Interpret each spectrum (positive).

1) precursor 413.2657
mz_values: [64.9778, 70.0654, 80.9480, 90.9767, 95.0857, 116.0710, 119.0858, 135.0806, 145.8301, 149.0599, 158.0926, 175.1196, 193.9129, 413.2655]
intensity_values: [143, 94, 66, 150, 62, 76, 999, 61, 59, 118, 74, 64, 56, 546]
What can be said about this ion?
Tentatively 7alpha-hydroxy-3-oxo-5beta-cholan-24-oate, CC(CCC(=O)O)C1CCC2C3C(O)CC4CC(=O)CCC4(C)C3CCC12C or a related isomer (C24H38O4, [M+Na]+). A better scan would help confirm this. Estimated probability 0.53. tR 311 s.
Annotated peaks: 413.2655 = C24H38NaO4+ (precursor) | 149.0599 = C9H9O2+ | 135.0806 = C9H11O+ | 119.0858 = C9H11+ | 95.0857 = C7H11+
Chance of each structure for C24H38O4 [M+Na]+: 7alpha-hydroxy-3-oxo-5beta-cholan-24-oate, CC(CCC(=O)O)C1CCC2C3C(O)CC4CC(=O)CCC4(C)C3CCC12C: 0.19 | CC(CCC(=O)O)C1CCC2C3CC(=O)C4CC(O)CCC4(C)C3CCC12C: 0.12 | Apocholic acid, CC(CCC(=O)O)C1CCC2=C3CCC4CC(O)CCC4(C)C3CC(O)C21C: 0.10 | 3beta-Hydroxy-11-oxo-5beta-cholan-24-oic Acid, CC(CCC(=O)O)C1CCC2C3CCC4CC(O)CCC4(C)C3C(=O)CC12C: 0.05 | something else: 0.54

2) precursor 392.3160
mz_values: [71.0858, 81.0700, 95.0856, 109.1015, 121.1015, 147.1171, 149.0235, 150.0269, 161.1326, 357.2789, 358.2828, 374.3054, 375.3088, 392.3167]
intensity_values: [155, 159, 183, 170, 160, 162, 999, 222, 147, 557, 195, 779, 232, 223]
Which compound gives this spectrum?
Tentatively CC(CCC(=O)O)C1CCC2C3C(O)CC4CC(N)CCC4(C)C3CCC12C or a related isomer (C24H41NO3, [M+H]+). Likely class: Steroids and steroid derivatives. Estimated probability 0.51. tR 240 s.
Annotated peaks: 392.3167 = C24H42NO3+ (precursor) | 374.3054 = C24H40NO2+ (loss of H2O) | 357.2789 = C24H37O2+ (loss of H2O + NH3) | 161.1326 = C12H17+ | 149.0235 = C8H5O3+ | 147.1171 = C11H15+ | 121.1015 = C9H13+ | 109.1015 = C8H13+ | 95.0856 = C7H11+ | 81.0700 = C6H9+ | 71.0858 = C5H11+
Chance of each structure for C24H41NO3 [M+H]+: CC(CCC(=O)O)C1CCC2C3C(O)CC4CC(N)CCC4(C)C3CCC12C: 0.12 | CC(CCC(=O)O)C1CCC2C3CCC4CC(N)CCC4(C)C3CC(O)C12C: 0.08 | something else: 0.80

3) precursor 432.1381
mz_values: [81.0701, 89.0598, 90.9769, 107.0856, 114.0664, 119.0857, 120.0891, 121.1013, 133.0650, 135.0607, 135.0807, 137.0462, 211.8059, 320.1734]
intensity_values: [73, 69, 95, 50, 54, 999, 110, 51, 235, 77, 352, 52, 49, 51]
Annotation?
[M+Na]+ of C24H21F2NO3; best candidate, uncertain: Ezetimibe, O=C1C(CCC(O)c2ccc(F)cc2)C(c2ccc(O)cc2)N1c1ccc(F)cc1. Likely class: Lactams. This ion alone may not settle the call. Estimated probability 0.70. tR 279 s.
Annotated peaks: 135.0807 = C9H11O+ | 135.0607 = C9H8F+ | 133.0650 = C9H9O+ | 121.1013 = C9H13+ | 119.0857 = C9H11+ | 107.0856 = C8H11+ | 81.0701 = C6H9+

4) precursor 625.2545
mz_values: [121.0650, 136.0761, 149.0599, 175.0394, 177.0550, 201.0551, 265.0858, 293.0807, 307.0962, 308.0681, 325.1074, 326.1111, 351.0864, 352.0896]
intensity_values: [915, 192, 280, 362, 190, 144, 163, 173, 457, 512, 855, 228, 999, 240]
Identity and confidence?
[M+H]+ of C36H36N2O8; probably Grossamide or its isomer, COc1cc(C2Oc3c(OC)cc(C=CC(=O)NCCc4ccc(O)cc4)cc3C2C(=O)NCCc2ccc(O)cc2)ccc1O or a near isomer. Likely class: 2-arylbenzofuran flavonoids. Estimated probability 0.83. tR 244 s.
Annotated peaks: 351.0864 = C20H15O6+ | 325.1074 = C19H17O5+ | 308.0681 = C18H12O5+• | 307.0962 = C19H15O4+ | 293.0807 = C18H13O4+ | 265.0858 = C17H13O3+ | 201.0551 = C12H9O3+ | 177.0550 = C10H9O3+ | 175.0394 = C10H7O3+ | 149.0599 = C9H9O2+ | 136.0761 = C8H10NO+ | 121.0650 = C8H9O+
Chance of each structure for C36H36N2O8 [M+H]+: Grossamide or its isomer, COc1cc(C2Oc3c(OC)cc(C=CC(=O)NCCc4ccc(O)cc4)cc3C2C(=O)NCCc2ccc(O)cc2)ccc1O: 0.35 | COc1cc(C=C(C(=O)NCCc2ccc(O)cc2)C(=Cc2ccc(O)c(OC)c2)C(=O)NCCc2ccc(O)cc2)ccc1O: 0.05 | COc1cc(O)cc(C2Oc3c(OC)cc(C=CC(=O)NCCc4ccc(O)cc4)cc3C2C(=O)NCCc2ccc(O)cc2)c1: 0.03 | something else: 0.57

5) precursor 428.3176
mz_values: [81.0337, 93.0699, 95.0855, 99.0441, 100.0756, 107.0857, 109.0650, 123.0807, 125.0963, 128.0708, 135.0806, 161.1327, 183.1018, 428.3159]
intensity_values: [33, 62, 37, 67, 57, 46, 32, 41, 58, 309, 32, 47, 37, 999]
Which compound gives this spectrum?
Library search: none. Ranked ion formulas (unconfirmed): C27H42NO3+ 0.52. Top candidate: [M+H]+ of C27H41NO3. If C27H42NO3+: peaks explained: 183.1018 C10H15O3+, 161.1327 C12H17+, 135.0806 C9H11O+, 128.0708 C6H10NO2+, 125.0963 C8H13O+, 123.0807 C8H11O+, 109.0650 C7H9O+, 107.0857 C8H11+, 100.0756 C5H10NO+, 99.0441 C5H7O2+, 95.0855 C7H11+, 93.0699 C7H9+, 81.0337 C5H5O+. tR 216 s.

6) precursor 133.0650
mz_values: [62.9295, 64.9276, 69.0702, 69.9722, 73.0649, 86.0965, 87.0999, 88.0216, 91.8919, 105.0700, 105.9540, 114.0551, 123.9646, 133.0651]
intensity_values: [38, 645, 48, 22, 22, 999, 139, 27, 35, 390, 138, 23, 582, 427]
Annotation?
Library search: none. Formula: undetermined. Precursor loses CO to 105.0700. Fragments with one fitting formula: 105.0700 C8H9+, 86.0965 C5H12N+. Often a marker: 86.0965 (leucine or isoleucine immonium); isomers are possible. tR 279 s.

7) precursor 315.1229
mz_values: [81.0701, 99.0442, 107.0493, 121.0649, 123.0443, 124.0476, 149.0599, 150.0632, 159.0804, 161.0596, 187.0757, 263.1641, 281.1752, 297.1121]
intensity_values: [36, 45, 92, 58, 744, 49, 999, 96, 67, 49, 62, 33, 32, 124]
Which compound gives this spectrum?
Likely formula C18H18O5 ([M+H]+, ion C18H19O5+). Likely class: Furanoid lignans. Estimated probability 0.92. tR 209 s.
Annotated peaks: 297.1121 = C18H17O4+ (loss of H2O) | 187.0757 = C12H11O2+ | 161.0596 = C10H9O2+ | 159.0804 = C11H11O+ | 149.0599 = C9H9O2+ | 123.0443 = C7H7O2+ | 121.0649 = C8H9O+ | 107.0493 = C7H7O+ | 99.0442 = C5H7O2+
Chance of each structure for C18H18O5 [M+H]+: 4-Hydroxyenterolactone, O=C1OCC(Cc2cccc(O)c2)C1Cc1ccc(O)c(O)c1: 0.23 | 4'-Hydroxyenterolactone, O=C1OCC(Cc2ccc(O)c(O)c2)C1Cc1cccc(O)c1: 0.20 | 5-Hydroxyenterolactone, O=C1OCC(Cc2cccc(O)c2)C1Cc1cc(O)cc(O)c1: 0.06 | 2'-Hydroxyenterolactone, O=C1OCC(Cc2cccc(O)c2O)C1Cc1cccc(O)c1: 0.05 | something else: 0.46

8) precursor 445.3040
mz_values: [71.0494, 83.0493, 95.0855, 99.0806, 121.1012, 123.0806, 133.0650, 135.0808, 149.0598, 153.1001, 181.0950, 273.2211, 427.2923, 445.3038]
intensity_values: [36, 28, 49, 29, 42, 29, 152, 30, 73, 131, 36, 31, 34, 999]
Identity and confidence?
Likely formula C24H42N2O4 ([M+Na]+, ion C24H42N2NaO4+). This ion alone may not settle the call. Estimated probability 0.82. tR 252 s.
Annotated peaks: 445.3038 = C24H42N2NaO4+ (precursor) | 427.2923 = C24H40N2NaO3+ (loss of H2O) | 273.2211 = C19H29O+ | 181.0950 = C7H14N2NaO2+ | 153.1001 = C6H14N2NaO+ | 149.0598 = C9H9O2+ | 135.0808 = C9H11O+ | 133.0650 = C9H9O+ | 123.0806 = C8H11O+ | 121.1012 = C9H13+ | 99.0806 = C6H11O+ | 95.0855 = C7H11+ | 83.0493 = C5H7O+ | 71.0494 = C4H7O+

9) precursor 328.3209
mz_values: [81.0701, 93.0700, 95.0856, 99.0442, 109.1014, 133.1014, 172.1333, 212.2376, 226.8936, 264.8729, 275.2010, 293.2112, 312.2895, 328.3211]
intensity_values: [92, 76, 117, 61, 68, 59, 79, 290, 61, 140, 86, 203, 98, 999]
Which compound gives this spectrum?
Tentative composition C20H42NO2+. A better scan would help confirm this. Estimated probability 0.74. tR 272 s.
Annotated peaks: 328.3211 = C20H42NO2+ (precursor) | 312.2895 = C19H38NO2+ (loss of CH4) | 212.2376 = C14H30N+ | 172.1333 = C9H18NO2+ | 133.1014 = C10H13+ | 109.1014 = C8H13+ | 99.0442 = C5H7O2+ | 95.0856 = C7H11+ | 93.0700 = C7H9+ | 81.0701 = C6H9+

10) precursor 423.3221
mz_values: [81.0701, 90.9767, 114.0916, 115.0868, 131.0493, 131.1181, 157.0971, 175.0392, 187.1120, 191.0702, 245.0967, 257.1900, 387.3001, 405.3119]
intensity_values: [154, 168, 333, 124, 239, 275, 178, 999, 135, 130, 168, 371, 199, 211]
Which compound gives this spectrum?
Tentative composition C24H43N2O4+. Estimated probability 0.60. tR 283 s.
Annotated peaks: 405.3119 = C24H41N2O3+ (loss of H2O) | 387.3001 = C24H39N2O2+ (loss of 2 H2O) | 191.0702 = C11H11O3+ | 187.1120 = C13H15O+ | 175.0392 = C10H7O3+ | 157.0971 = C7H13N2O2+ | 131.1181 = C6H15N2O+ | 131.0493 = C9H7O+ | 115.0868 = C5H11N2O+ | 114.0916 = C6H12NO+ | 81.0701 = C6H9+
Chance of each structure for C24H42N2O4 [M+H]+: CC(C)C(=O)C(CN)NC(=O)C(CC(=O)C1CCCC(C2CCCCC2)C1)C(C)O: 0.08 | CC(CCC(=O)NN)C1CCC2C3C(O)CC4CC(O)CCC4(C)C3CC(O)C12C: 0.03 | something else: 0.89

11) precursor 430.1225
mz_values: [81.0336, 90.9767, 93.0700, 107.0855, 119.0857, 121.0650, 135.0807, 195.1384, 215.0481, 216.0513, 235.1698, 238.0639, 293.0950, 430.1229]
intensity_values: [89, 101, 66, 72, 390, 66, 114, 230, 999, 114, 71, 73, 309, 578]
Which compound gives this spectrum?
Tentative composition C24H19F2NNaO3+. Estimated probability 0.60. tR 301 s.
Annotated peaks: 430.1229 = C24H19F2NNaO3+ (precursor) | 215.0481 = C11H9FNaO2+ | 135.0807 = C9H11O+ | 121.0650 = C8H9O+ | 119.0857 = C9H11+ | 107.0855 = C8H11+ | 93.0700 = C7H9+ | 81.0336 = C5H5O+

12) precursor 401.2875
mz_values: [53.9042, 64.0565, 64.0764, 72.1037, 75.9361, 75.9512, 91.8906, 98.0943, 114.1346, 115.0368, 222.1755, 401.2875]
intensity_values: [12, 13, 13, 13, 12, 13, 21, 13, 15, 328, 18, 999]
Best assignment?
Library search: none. Formula: undetermined. tR 311 s.

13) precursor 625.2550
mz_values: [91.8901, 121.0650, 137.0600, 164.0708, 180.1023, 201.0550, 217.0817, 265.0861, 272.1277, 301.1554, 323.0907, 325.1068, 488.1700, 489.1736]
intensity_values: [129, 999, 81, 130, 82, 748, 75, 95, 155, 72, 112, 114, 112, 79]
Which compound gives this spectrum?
Likely formula C36H36N2O8 ([M+H]+, ion C36H37N2O8+). Estimated probability 0.90. tR 219 s.
Annotated peaks: 488.1700 = C28H26NO7+ | 325.1068 = C19H17O5+ | 301.1554 = C17H21N2O3+ | 272.1277 = C16H18NO3+ | 265.0861 = C17H13O3+ | 217.0817 = C8H13N2O5+ | 201.0550 = C12H9O3+ | 180.1023 = C10H14NO2+ | 164.0708 = C9H10NO2+ | 137.0600 = C8H9O2+ | 121.0650 = C8H9O+
Chance of each structure for C36H36N2O8 [M+H]+: Cannabisin D, COc1cc(C2c3cc(O)c(OC)cc3C=C(C(=O)NCCc3ccc(O)cc3)C2C(=O)NCCc2ccc(O)cc2)ccc1O: 0.10 | Grossamide or its isomer, COc1cc(C2Oc3c(OC)cc(C=CC(=O)NCCc4ccc(O)cc4)cc3C2C(=O)NCCc2ccc(O)cc2)ccc1O: 0.09 | Heliotropamide, COc1cc(C=C2C(=O)N(CCc3ccc(O)cc3)C(c3ccc(O)c(OC)c3)C2C(=O)NCCc2ccc(O)cc2)ccc1O: 0.05 | COc1cc(C=C(C(=O)NCCc2ccc(O)cc2)C(=Cc2ccc(O)c(OC)c2)C(=O)NCCc2ccc(O)cc2)ccc1O: 0.05 | COc1cc(C2c3cc(O)c(OC)cc3C(=CC(=O)NCCc3ccc(O)cc3)C2C(=O)NCCc2ccc(O)cc2)ccc1O: 0.05 | something else: 0.66

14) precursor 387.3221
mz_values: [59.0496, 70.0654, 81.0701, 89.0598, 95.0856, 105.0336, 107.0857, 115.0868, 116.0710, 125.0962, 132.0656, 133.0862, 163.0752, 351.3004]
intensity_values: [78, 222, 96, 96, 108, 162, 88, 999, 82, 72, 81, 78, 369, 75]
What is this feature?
Tentatively 3-hydroxyhexadecanoyl ornithine, CCCCCCCCCCCCCC(O)CC(=O)NC(CCCN)C(=O)O or a related isomer (C21H42N2O4, [M+H]+). Estimated probability 0.54. tR 282 s.
Annotated peaks: 351.3004 = C21H39N2O2+ (loss of 2 H2O) | 163.0752 = C10H11O2+ | 132.0656 = C5H10NO3+ | 125.0962 = C8H13O+ | 116.0710 = C5H10NO2+ | 115.0868 = C5H11N2O+ | 107.0857 = C8H11+ | 105.0336 = C7H5O+ | 95.0856 = C7H11+ | 81.0701 = C6H9+ | 70.0654 = C4H8N+ | 59.0496 = C3H7O+
Chance of each structure for C21H42N2O4 [M+H]+: 3-hydroxyhexadecanoyl ornithine, CCCCCCCCCCCCCC(O)CC(=O)NC(CCCN)C(=O)O: 0.20 | something else: 0.80

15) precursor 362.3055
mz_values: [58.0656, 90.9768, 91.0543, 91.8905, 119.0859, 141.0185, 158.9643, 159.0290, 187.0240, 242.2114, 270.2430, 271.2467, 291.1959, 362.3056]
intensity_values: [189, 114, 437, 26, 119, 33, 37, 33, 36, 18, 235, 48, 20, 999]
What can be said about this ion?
Tentatively C[N+](C)(CCCCCCCCCCCCCC(=O)O)Cc1ccccc1 or a related isomer (C23H40NO2, [M]+). Likely class: Benzene and substituted derivatives. Estimated probability 0.70. tR 262 s.
Annotated peaks: 362.3056 = C23H40NO2+ (precursor) | 270.2430 = C16H32NO2+ (loss of C7H8) | 242.2114 = C14H28NO2+ | 119.0859 = C9H11+ | 91.0543 = C7H7+ | 58.0656 = C3H8N+
Chance of each structure for C23H40NO2 [M]+: C[N+](C)(CCCCCCCCCCCCCC(=O)O)Cc1ccccc1: 0.70 | something else: 0.30

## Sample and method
Sample origin: Homo sapiens
Instrument: Q Exactive
Study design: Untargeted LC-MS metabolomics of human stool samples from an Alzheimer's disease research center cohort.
Material: stool
Dataset: U19 Stanford ADRC Samples
MassIVE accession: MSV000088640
